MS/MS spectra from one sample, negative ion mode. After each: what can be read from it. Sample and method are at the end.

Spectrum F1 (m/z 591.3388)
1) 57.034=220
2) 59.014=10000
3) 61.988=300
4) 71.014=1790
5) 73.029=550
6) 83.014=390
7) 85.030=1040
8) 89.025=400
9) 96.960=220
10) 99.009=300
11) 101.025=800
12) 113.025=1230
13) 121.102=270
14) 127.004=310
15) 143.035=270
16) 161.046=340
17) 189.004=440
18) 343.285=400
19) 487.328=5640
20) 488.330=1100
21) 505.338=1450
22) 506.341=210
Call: Peaks explained: 487.328 C26H47O8-, 71.014 C3H3O2-, 59.014 C2H3O2-. C29H51O12-; most likely C29H52O12 as [M-H]-. No structure assigned. CE 27.5.

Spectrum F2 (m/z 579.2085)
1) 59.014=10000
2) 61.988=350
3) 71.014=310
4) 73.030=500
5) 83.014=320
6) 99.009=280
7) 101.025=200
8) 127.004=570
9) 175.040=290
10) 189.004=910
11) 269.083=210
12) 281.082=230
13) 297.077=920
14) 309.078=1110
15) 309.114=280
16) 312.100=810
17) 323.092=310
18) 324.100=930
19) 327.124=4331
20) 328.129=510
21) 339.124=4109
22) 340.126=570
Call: Main product ions: 339.124 C20H19O5-, 327.124 C19H19O5-, 309.078 C18H13O5-, 297.077 C17H13O5-, 189.004 C6H5O7-, 59.014 C2H3O2-. Likely Dehydrodiconiferyl alcohol 4-O-beta-D-glucopyranoside, COc1cc(C2Oc3c(OC)cc(C=CCO)cc3C2CO)ccc1OC1OC(CO)C(O)C(O)C1O or a close isomer (C26H32O11, [M+CH3COO]-). Likely class: 2-arylbenzofuran flavonoids. CE 27.5.
Possible structures for C26H32O11 [M+CH3COO]- (probability): Dehydrodiconiferyl alcohol 4-O-beta-D-glucopyranoside, COc1cc(C2Oc3c(OC)cc(C=CCO)cc3C2CO)ccc1OC1OC(CO)C(O)C(O)C1O: 35% | COc1cc(C2Oc3c(OC)cc(C=CCO)cc3C2COC2OC(CO)C(O)C(O)C2O)ccc1O: 10% | COc1cc(C2Oc3c(OC)cc(C=CCOC4OC(CO)C(O)C(O)C4O)cc3C2CO)ccc1O: 10% | COc1cc(C2Oc3c(OC)cc(C4(O)CC4)cc3C2CO)ccc1OC1OC(CO)C(O)C(O)C1O: 4% | none of these: 41%

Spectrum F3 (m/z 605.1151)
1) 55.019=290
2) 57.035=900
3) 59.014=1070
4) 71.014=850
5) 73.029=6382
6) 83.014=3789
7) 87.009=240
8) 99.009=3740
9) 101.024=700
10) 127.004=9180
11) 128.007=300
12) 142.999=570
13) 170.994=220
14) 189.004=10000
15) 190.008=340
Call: Formula candidates: C27H25O16- 0.87. If right, neutral C27H26O16, [M-H]-. Assuming C27H25O16-: peaks explained: 189.004 C6H5O7-, 127.004 C5H3O4-, 99.009 C4H3O3-, 83.014 C4H3O2-, 73.029 C3H5O2-, 59.014 C2H3O2-. CE 27.5.

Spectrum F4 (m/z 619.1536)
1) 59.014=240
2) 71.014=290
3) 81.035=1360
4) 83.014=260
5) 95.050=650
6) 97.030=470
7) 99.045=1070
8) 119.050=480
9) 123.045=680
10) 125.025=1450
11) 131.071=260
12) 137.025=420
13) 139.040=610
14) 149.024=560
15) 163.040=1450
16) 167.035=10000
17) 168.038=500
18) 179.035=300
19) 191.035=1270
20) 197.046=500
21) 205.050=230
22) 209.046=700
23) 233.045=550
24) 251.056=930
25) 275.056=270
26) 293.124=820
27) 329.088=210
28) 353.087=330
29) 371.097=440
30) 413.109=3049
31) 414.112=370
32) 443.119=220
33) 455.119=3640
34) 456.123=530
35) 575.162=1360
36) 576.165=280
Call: Low-mass fragments fit 125.025 C6H5O3-, 99.045 C5H7O2-, 81.035 C5H5O-. CE 27.5.

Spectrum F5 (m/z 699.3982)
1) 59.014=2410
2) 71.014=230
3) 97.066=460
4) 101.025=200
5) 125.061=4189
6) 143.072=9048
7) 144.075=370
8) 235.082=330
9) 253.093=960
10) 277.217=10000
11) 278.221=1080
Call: Low-mass fragments fit 143.072 C7H11O3-, 125.061 C7H9O2-, 59.014 C2H3O2-. Formula candidates: C35H60N2O10P- 0.13. CE 27.5.

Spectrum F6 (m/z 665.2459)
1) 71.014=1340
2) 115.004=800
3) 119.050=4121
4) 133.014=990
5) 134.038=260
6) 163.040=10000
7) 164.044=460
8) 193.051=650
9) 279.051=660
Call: Fragments: 163.040 C9H7O3-, 119.050 C8H7O-. C32H41O15-; most likely C32H42O15 as [M-H]-. No structure assigned. CE 27.5.

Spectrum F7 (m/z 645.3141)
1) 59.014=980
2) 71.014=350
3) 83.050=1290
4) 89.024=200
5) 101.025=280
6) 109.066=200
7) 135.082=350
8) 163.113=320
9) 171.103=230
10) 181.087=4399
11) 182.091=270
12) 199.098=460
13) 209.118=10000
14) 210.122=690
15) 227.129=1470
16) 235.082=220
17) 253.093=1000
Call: Main product ions: 227.129 C12H19O4-, 209.118 C12H17O3-, 181.087 C10H13O3-, 83.050 C5H7O-. Tentative composition C31H49O14-. CE 27.5.

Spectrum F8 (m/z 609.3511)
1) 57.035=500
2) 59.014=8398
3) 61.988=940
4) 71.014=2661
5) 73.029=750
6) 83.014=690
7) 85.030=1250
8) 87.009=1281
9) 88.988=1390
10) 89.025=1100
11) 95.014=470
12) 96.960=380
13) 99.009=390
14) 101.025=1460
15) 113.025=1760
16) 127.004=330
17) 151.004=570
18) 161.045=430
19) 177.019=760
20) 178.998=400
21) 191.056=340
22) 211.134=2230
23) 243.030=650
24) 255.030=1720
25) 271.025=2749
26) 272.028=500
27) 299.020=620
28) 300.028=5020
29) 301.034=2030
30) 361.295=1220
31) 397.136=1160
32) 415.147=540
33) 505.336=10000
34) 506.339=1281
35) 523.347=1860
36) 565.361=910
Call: Fragments: 211.134 C12H19O3-, 71.014 C3H3O2-, 59.014 C2H3O2-. C29H53O13-; most likely C29H54O13 as [M-H]-. No structure assigned. CE 27.5.

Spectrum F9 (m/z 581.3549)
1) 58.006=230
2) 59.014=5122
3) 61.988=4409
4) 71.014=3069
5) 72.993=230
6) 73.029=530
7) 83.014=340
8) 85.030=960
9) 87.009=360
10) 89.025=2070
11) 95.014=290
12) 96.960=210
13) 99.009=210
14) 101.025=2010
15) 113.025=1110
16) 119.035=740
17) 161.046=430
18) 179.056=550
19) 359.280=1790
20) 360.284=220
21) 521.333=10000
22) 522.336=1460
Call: Fragment formulas: 521.333 C26H49O10-, 89.025 C3H5O3-, 71.014 C3H3O2-, 59.014 C2H3O2-. Tentative composition C28H53O12-. CE 27.5.

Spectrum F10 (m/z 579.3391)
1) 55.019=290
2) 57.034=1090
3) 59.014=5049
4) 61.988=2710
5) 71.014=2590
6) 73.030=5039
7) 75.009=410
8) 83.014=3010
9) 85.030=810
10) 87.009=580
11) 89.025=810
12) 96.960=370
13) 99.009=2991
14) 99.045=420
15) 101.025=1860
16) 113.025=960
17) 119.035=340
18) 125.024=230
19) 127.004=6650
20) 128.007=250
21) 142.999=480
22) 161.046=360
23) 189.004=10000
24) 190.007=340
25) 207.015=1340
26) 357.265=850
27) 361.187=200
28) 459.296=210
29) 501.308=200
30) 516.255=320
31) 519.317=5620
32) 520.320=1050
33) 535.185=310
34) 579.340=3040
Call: Low-mass fragments fit 127.004 C5H3O4-, 73.030 C3H5O2-, 59.014 C2H3O2-. CE 27.5.

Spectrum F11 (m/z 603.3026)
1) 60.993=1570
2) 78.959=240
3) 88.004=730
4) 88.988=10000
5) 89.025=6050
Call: Low-mass fragments fit 89.025 C3H5O3-. Formula candidates: C30H43N4O9- 0.15. CE 27.5.

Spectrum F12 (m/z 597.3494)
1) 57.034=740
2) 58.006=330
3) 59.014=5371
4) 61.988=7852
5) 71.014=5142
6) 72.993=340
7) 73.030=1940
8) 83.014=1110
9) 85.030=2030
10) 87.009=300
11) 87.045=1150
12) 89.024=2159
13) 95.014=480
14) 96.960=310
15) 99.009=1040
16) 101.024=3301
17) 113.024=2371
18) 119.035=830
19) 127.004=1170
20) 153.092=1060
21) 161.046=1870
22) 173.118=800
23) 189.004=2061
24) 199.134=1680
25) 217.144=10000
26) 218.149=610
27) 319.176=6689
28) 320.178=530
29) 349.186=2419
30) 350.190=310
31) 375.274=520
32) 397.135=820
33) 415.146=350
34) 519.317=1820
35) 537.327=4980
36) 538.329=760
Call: Low-mass fragments fit 101.024 C4H5O3-, 71.014 C3H3O2-, 59.014 C2H3O2-. Formula candidates: C29H49N4O9- 0.36. CE 27.5.

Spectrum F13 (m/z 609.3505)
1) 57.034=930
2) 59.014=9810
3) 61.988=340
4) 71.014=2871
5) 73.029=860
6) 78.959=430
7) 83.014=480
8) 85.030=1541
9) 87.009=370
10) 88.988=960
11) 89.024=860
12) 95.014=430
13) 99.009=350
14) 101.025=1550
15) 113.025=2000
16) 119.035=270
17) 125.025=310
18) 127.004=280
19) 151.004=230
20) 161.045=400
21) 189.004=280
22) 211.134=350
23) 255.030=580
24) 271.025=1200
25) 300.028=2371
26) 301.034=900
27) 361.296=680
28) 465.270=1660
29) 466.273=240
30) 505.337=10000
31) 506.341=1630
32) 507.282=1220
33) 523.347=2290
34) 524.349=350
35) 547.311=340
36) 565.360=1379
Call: Peaks explained: 505.337 C26H49O9-, 71.014 C3H3O2-, 59.014 C2H3O2-. C29H53O13-; most likely C29H54O13 as [M-H]-. No structure assigned. CE 27.5.

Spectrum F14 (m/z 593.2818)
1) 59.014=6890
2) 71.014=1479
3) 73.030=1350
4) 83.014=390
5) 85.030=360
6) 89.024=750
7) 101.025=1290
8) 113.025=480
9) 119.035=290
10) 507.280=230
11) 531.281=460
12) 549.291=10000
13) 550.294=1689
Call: Fragment formulas: 549.291 C26H45O12-, 73.030 C3H5O2-, 71.014 C3H3O2-, 59.014 C2H3O2-. C27H45O14-; most likely C27H46O14 as [M-H]-. No structure assigned. CE 27.5.

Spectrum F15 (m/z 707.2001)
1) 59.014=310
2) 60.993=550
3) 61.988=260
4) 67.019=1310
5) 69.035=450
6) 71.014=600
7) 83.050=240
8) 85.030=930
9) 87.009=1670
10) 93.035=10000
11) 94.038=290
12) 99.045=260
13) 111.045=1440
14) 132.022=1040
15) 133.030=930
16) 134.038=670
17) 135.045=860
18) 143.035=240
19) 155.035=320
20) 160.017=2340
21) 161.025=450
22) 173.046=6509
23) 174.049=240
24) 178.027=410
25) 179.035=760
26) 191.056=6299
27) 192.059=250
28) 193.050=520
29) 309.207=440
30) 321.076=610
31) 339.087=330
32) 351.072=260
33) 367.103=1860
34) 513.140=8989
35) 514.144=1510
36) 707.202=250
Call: Low-mass fragments fit 111.045 C6H7O2-, 93.035 C6H5O-, 87.009 C3H3O3-. Formula candidates: C36H35O15- 0.16. CE 27.5.

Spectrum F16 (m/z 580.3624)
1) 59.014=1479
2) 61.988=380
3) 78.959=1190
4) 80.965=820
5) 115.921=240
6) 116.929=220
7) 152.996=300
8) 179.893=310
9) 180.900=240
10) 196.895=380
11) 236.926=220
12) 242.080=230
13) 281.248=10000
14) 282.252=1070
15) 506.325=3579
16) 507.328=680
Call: Fragment formulas: 506.325 C25H49NO7P-, 281.248 C18H33O2-, 59.014 C2H3O2-. Tentatively the lipid LPC 18:1 (C26H52NO7P, [M+CH3COO]-). CE 27.5.

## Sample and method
Study organism: Coriandrum sativum
Mass spectrometer: Q Exactive
Title: Reference metabolome of Coriandrum sativum, several tissues, redundant spectra removed
